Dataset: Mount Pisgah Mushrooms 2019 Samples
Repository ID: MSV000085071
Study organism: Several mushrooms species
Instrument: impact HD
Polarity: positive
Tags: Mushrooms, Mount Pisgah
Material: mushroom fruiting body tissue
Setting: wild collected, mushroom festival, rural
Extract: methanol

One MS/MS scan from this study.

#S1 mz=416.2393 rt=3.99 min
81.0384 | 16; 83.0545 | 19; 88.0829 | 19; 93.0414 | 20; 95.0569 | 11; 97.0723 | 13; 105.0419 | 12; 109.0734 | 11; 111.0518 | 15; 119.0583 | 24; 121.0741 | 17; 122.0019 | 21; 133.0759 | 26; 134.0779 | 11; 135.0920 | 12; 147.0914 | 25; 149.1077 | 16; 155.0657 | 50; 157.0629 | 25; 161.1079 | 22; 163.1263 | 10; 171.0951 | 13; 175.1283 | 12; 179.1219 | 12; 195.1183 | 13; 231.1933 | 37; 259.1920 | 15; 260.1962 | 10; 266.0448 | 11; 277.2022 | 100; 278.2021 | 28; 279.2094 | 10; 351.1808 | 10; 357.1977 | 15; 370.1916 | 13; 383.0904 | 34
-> Ranked ion formulas (unconfirmed): C19H34N3O7+ 0.13. By mass alone: 149.1077 C9H13N2+, 147.0914 C9H11N2+, 135.0920 C8H11N2+, 133.0759 C8H9N2+.
